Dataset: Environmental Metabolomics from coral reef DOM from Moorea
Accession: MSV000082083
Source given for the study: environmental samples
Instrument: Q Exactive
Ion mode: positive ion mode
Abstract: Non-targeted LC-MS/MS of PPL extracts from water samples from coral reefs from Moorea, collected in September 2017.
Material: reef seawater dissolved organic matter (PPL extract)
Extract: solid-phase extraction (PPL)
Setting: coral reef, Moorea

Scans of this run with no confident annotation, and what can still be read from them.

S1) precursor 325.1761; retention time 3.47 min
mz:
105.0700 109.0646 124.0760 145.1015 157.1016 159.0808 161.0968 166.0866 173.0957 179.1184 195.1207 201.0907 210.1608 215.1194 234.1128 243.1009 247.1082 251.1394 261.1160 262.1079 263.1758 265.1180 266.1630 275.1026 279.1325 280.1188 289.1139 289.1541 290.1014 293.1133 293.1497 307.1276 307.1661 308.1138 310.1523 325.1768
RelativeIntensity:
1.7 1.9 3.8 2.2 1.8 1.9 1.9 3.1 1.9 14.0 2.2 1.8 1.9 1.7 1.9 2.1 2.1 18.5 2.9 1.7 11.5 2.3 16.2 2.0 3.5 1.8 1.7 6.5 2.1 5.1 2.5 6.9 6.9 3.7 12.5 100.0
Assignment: Best ion formula, uncertain: C16H25N2O5+. This scan alone may not settle the call. Confidence 0.89.
Peak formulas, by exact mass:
- 105.0700 C8H9+
- 109.0646 C7H9O+
- 124.0760 C7H10NO+
- 145.1015 C11H13+
- 157.1016 C12H13+
- 159.0808 C11H11O+
- 161.0968 C11H13O+
- 166.0866 C9H12NO2+
- 173.0957 C12H13O+
- 179.1184 C10H15N2O+
- 201.0907 C13H13O2+
- 234.1128 C13H16NO3+
- 247.1082 C13H15N2O3+
- 251.1394 C13H19N2O3+
- 262.1079 C14H16NO4+
- 263.1758 C15H23N2O2+
- 265.1180 C13H17N2O4+
- 266.1630 C14H22N2O3+•
- 280.1188 C14H18NO5+
- 293.1497 C15H21N2O4+
- 307.1661 C16H23N2O4+
- 310.1523 C15H22N2O5+•
- 325.1768 precursor

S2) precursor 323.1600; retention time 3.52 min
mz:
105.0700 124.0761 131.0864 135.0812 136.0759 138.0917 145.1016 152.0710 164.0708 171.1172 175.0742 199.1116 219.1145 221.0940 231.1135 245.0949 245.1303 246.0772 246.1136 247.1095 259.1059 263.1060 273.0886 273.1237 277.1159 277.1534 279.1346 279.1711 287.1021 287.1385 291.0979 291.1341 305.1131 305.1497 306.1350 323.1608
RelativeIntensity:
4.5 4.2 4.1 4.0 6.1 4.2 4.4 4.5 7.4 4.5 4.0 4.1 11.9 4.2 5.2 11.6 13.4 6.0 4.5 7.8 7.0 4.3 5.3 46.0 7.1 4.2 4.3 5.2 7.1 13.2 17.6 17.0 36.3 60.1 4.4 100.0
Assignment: Best ion formula, uncertain: C16H23N2O5+. Confidence 0.81.
Peak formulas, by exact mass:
- 105.0700 C8H9+
- 124.0761 C7H10NO+
- 131.0864 C10H11+
- 135.0812 C9H11O+
- 136.0759 C8H10NO+
- 138.0917 C8H12NO+
- 145.1016 C11H13+
- 152.0710 C8H10NO2+
- 164.0708 C9H10NO2+
- 171.1172 C13H15+
- 199.1116 C14H15O+
- 231.1135 C13H15N2O2+
- 246.0772 C13H12NO4+
- 246.1136 C14H16NO3+
- 273.1237 C15H17N2O3+
- 279.1346 C14H19N2O4+
- 279.1711 C15H23N2O3+
- 291.1341 C15H19N2O4+
- 305.1497 C16H21N2O4+
- 306.1350 C16H20NO5+
- 323.1608 precursor

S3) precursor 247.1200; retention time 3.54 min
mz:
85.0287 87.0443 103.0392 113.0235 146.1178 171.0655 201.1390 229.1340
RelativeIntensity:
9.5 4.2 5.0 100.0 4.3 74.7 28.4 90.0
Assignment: Small ions: 85.0287 C4H5O2+.

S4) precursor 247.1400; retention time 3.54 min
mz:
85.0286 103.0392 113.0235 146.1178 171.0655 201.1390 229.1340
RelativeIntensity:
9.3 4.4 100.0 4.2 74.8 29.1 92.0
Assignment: Small ions: 85.0286 C4H5O2+.

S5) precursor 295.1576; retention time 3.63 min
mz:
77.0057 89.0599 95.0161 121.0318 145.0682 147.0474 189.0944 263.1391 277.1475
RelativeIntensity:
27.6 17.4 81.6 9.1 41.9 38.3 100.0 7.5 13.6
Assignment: Formula candidates: C13H27O5S+, score 0.88. The first would be C13H26O5S as [M+H]+. Assuming C13H27O5S+: fragment formulas: 277.1475 C13H25O4S+, 189.0944 C9H17O2S+, 147.0474 C6H11O2S+, 145.0682 C7H13OS+, 121.0318 C4H9O2S+, 95.0161 C2H7O2S+, 89.0599 C4H9O2+, 77.0057 C2H5OS+. Losses from the precursor: H2O to 277.1475.

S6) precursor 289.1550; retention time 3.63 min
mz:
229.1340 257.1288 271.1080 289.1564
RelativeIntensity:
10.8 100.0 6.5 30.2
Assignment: Tentatively COC(=O)c1ccc(C)cc1C1=NC(C)(C(C)C)C(=O)N1 (C16H20N2O3, [M+H]+). Confidence 0.62.
Possible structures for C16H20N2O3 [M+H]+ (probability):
- COC(=O)c1ccc(C)cc1C1=NC(C)(C(C)C)C(=O)N1: 0.62
- Imazamethabenz methyl (meta), COC(=O)c1cc(C)ccc1C1=NC(C)(C(C)C)C(=O)N1: 0.16
- Rollipyrrole, C=CC1=C(C)C(=O)NC1(C=C1NC(=O)C(CC)=C1C)OC: 0.06
- CCC1=C(C)C(=O)NC1=Cc1[nH]c(C)c(C(=O)OC)c1C: 0.04
- something else: 0.12
Peak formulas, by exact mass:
- 229.1340 C14H17N2O+
- 257.1288 C15H17N2O2+
- 289.1564 precursor

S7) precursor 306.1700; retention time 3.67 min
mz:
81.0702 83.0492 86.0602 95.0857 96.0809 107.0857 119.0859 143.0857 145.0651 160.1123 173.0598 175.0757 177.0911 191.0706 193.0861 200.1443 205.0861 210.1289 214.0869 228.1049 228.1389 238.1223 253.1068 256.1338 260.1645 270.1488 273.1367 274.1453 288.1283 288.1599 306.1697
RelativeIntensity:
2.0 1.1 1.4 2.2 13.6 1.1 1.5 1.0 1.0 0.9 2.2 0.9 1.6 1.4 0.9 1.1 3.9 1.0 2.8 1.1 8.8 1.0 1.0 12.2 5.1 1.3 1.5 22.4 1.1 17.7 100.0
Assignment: Likely formula C17H23NO4 ([M+H]+, ion C17H24NO4+). Confidence 0.88.
Peak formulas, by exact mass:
- 81.0702 C6H9+
- 83.0492 C5H7O+
- 86.0602 C4H8NO+
- 95.0857 C7H11+
- 96.0809 C6H10N+
- 107.0857 C8H11+
- 119.0859 C9H11+
- 143.0857 C11H11+
- 145.0651 C10H9O+
- 160.1123 C11H14N+
- 173.0598 C11H9O2+
- 175.0757 C11H11O2+
- 177.0911 C11H13O2+
- 191.0706 C11H11O3+
- 193.0861 C11H13O3+
- 200.1443 C14H18N+
- 205.0861 C12H13O3+
- 210.1289 C15H16N+
- 228.1389 C15H18NO+
- 238.1223 C16H16NO+
- 256.1338 C16H18NO2+
- 260.1645 C16H22NO2+
- 270.1488 C17H20NO2+
- 288.1599 C17H22NO3+
- 306.1697 precursor

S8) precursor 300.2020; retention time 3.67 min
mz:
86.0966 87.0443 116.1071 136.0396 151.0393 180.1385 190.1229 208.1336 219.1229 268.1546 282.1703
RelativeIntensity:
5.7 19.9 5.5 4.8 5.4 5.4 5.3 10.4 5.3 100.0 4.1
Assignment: Best ion formula, uncertain: C12H30NO7+. This scan alone may not settle the call. Some main peaks are unassigned, so the spectrum may be mixed.

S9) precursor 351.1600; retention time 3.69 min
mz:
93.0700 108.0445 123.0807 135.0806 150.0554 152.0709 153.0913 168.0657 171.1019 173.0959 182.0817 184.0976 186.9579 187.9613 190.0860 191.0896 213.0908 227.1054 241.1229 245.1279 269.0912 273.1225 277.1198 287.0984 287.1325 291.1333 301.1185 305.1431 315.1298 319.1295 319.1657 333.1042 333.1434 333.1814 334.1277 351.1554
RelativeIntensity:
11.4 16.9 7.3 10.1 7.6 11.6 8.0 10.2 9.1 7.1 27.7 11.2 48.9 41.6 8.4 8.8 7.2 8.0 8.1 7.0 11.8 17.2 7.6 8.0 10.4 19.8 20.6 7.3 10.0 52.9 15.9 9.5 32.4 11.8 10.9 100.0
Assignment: Small ions: 171.1019 C9H15O3+, 153.0913 C9H13O2+, 152.0709 C8H10NO2+, 135.0806 C9H11O+, 123.0807 C8H11O+, 108.0445 C6H6NO+, 93.0700 C7H9+.

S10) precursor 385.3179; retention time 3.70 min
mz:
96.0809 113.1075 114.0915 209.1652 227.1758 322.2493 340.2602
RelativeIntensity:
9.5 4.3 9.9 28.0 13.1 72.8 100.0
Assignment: Formula candidates: C20H41N4O3+, score 0.82. The first would be C20H40N4O3 as [M+H]+. Assuming C20H41N4O3+: assigned ions: 340.2602 C18H34N3O3+, 322.2493 C18H32N3O2+, 227.1758 C12H23N2O2+, 209.1652 C12H21N2O+, 114.0915 C6H12NO+, 113.1075 C6H13N2+, 96.0809 C6H10N+. Losses from the precursor: C2H7N to 340.2602.

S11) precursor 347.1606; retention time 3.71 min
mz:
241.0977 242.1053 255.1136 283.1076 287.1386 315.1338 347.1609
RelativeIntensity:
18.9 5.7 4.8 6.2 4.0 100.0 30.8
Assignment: [M+H]+ of C18H22N2O5; a weak lead is COc1cc(-c2nc3c(n2O)C(=O)CC(C)(C)C3)cc(OC)c1OC or something close to it. Confidence 0.52.
Peak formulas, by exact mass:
- 241.0977 C14H13N2O2+
- 255.1136 C15H15N2O2+
- 283.1076 C16H15N2O3+
- 287.1386 C16H19N2O3+
- 315.1338 C17H19N2O4+
- 347.1609 precursor

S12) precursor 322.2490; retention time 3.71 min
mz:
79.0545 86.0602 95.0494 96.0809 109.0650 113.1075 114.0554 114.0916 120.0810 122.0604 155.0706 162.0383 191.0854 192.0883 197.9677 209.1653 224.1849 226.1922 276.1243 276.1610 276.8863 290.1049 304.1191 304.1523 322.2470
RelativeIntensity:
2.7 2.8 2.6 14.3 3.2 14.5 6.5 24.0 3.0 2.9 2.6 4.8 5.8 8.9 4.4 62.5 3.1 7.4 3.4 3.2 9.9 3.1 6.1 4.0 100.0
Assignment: Formula candidates: C18H32N3O2+, score 0.11. Small ions: 114.0916 C6H12NO+, 114.0554 C5H8NO2+, 113.1075 C6H13N2+, 109.0650 C7H9O+, 96.0809 C6H10N+.

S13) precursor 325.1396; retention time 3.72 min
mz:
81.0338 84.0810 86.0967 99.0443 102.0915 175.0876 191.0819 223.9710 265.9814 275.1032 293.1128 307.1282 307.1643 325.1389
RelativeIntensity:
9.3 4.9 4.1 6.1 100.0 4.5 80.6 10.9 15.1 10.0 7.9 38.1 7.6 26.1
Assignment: Best ion formula, uncertain: C15H21N2O6+. Confidence 0.58.
Possible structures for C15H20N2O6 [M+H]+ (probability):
- Quinoxalinedione + 2Methyl +, Cc1cc2[nH]c(=O)c(=O)n(CC(O)C(O)C(O)CO)c2cc1C: 0.13
- something else: 0.87
Peak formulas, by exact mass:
- 81.0338 C5H5O+
- 84.0810 C5H10N+
- 86.0967 C5H12N+
- 99.0443 C5H7O2+
- 102.0915 C5H12NO+
- 175.0876 C10H11N2O+
- 191.0819 C10H11N2O2+
- 275.1032 C14H15N2O4+
- 293.1128 C14H17N2O5+
- 325.1389 precursor

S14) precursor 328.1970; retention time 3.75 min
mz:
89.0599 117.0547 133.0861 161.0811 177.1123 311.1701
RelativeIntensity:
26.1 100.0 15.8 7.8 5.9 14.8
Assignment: [M+NH4]+ of C13H26O8, probably COC(=O)COCCOCCOCCOCCOCCO. Confidence 0.73.
Possible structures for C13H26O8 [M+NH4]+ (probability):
- COC(=O)COCCOCCOCCOCCOCCO: 0.73
- something else: 0.27
Peak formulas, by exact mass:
- 89.0599 C4H9O2+ (piece *CCOCCO)
- 117.0547 C5H9O3+
- 133.0861 C6H13O3+ (piece *CCOCCOCCO)
- 161.0811 C7H13O4+
- 177.1123 C8H17O4+ (piece *CCOCCOCCOCCO)
- 311.1701 C13H27O8+

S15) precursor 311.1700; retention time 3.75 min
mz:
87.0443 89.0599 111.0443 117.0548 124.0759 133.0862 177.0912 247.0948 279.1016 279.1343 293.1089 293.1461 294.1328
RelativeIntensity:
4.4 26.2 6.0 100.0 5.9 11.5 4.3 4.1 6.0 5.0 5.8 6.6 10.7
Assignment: [M+H]+ of C13H26O8; a weak lead is COC(=O)COCCOCCOCCOCCOCCO or something close to it. Confidence 0.51.
Possible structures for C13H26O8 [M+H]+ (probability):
- COC(=O)COCCOCCOCCOCCOCCO: 0.21
- something else: 0.79
Peak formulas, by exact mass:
- 87.0443 C4H7O2+
- 89.0599 C4H9O2+
- 111.0443 C6H7O2+
- 117.0548 C5H9O3+
- 133.0862 C6H13O3+
- 177.0912 C11H13O2+
